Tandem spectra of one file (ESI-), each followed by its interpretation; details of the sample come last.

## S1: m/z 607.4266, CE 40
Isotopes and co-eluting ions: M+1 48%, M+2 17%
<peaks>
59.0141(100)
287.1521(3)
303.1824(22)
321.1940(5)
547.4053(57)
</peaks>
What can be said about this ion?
Precursor loses C2H4O2 to 547.4053. Observed at 16.6 min.

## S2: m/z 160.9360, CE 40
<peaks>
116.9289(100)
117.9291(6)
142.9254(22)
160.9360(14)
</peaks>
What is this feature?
Likely inorganic or metal-containing ion. (p = 0.80). Observed at 16.6 min.

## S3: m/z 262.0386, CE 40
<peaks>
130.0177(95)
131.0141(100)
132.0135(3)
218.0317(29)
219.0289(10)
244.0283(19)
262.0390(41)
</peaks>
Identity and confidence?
Likely metal adduct ion. (p = 0.60). Observed at 16.6 min.

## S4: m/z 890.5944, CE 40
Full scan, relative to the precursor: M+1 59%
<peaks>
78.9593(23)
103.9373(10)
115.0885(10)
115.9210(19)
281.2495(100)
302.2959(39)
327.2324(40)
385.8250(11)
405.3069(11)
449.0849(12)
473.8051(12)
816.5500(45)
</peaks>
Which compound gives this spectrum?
Ion formula probably C50H85NO10P-. Observed at 16.6 min.
Annotated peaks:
- m/z 327.2324 C15H36O5P-
- m/z 281.2495 C18H33O2-
- m/z 78.9593 O3P-

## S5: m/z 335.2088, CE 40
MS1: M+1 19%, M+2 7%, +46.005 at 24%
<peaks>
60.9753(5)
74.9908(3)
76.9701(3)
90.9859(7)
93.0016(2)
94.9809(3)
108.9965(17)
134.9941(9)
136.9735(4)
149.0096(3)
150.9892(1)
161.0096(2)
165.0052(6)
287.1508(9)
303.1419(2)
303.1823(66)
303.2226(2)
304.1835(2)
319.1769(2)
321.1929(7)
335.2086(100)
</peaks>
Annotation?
Precursor loses CH4O to 303.1823. Ranked ion formulas (unconfirmed): C16H31O7- (54% of fragment height). If right, neutral C16H32O7, [M-H]-. Under C16H31O7-: peaks explained: 321.1929 C15H29O7-, 303.1823 C15H27O6-, 287.1508 C14H23O6-, 165.0052 C4H5O7-, 149.0096 C4H5O6-, 136.9735 C2HO7-, 134.9941 C3H3O6-. Observed at 16.6 min.

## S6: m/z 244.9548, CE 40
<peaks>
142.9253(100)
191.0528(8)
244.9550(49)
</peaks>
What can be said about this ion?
Likely inorganic or metal-containing ion. A better scan would help confirm this. (p = 0.78). Observed at 16.6 min.

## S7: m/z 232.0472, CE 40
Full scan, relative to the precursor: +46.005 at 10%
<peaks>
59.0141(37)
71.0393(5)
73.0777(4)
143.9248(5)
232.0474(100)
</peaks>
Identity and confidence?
Ion formula probably C8H10NO7-. A better scan would help confirm this. (p = 0.73). Observed at 16.7 min.
Possible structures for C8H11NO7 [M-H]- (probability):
- 2,3-diacetyloxy-4-amino-4-oxobutanoic acid, CC(=O)OC(C(N)=O)C(OC(C)=O)C(=O)O, p=0.14
- CC(=O)OC1COC2C(O[N+](=O)[O-])COC12, p=0.03
- not listed, p=0.83
Annotated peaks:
- m/z 232.0474 C8H10NO7- (precursor)
- m/z 59.0141 C2H3O2-

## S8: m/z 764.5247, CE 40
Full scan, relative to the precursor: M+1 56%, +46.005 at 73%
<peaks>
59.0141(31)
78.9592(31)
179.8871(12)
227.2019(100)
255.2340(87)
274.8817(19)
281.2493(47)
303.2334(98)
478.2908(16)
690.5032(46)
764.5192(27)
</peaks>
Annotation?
Likely formula C43H76NO8P ([M-H]-, ion C43H75NO8P-). (p = 0.82). Observed at 16.7 min.
Annotated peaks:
- m/z 764.5192 C43H75NO8P- (precursor)
- m/z 690.5032 C41H71O6P-•
- m/z 303.2334 C20H31O2-
- m/z 281.2493 C18H33O2-
- m/z 255.2340 C16H31O2-
- m/z 227.2019 C14H27O2-
- m/z 78.9592 O3P-
- m/z 59.0141 C2H3O2-

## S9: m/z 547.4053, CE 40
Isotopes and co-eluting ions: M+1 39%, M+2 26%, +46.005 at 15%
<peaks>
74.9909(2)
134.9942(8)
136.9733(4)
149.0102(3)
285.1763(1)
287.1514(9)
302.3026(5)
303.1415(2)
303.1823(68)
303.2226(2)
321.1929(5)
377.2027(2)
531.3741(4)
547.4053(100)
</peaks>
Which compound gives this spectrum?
Ranked ion formulas (unconfirmed): C30H59O6S- (53% of fragment height). Observed at 16.7 min.

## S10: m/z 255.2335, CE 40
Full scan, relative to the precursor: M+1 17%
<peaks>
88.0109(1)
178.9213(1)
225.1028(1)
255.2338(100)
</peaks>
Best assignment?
Composition C16H31O2-; not identified further. May be an in-source fragment. Observed at 16.7 min.

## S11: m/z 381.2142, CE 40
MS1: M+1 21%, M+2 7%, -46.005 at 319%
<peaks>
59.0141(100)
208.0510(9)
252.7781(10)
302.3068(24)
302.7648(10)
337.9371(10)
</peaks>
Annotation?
Ranked ion formulas (unconfirmed): C17H33O9- (36% of fragment height). Observed at 16.7 min.

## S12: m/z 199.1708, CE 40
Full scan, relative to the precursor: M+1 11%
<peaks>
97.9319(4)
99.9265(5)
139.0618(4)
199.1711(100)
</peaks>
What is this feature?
Composition C12H23O2-; not identified further. Observed at 16.7 min.

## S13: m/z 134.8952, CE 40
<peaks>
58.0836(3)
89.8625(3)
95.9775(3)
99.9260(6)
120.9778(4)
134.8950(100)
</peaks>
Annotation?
Likely inorganic or metal-containing ion. (p = 0.65). Observed at 16.7 min.

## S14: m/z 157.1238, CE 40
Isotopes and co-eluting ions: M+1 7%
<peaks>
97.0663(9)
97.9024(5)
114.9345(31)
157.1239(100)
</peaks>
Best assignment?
Likely formula C9H18O2 ([M-H]-, ion C9H17O2-). Observed at 16.7 min.

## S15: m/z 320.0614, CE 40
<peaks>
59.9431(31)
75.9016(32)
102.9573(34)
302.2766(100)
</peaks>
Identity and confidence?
Likely inorganic or metal-containing ion. (p = 0.65). Observed at 16.7 min.

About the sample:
Organism or sample type: Mus musculus
Acquired on: Thermo Q Exactive HF hybrid Orbitrap
Preparation in this study: Cortex ground in liquid nitrogen, extracted with 80% methanol, diluted to 53% methanol, centrifuged. Reversed-phase UHPLC (Hypersil GOLD aQ) on Q Exactive HF, positive and negative modes; Compound Discoverer 3.1.
Genotype: wild type
Material: anterior cingulate cortex
Strain: C57 (wild-type control for Shank3b)
Sample: sample source: Anterior Cingulate Cortex; treatment: WT
Study: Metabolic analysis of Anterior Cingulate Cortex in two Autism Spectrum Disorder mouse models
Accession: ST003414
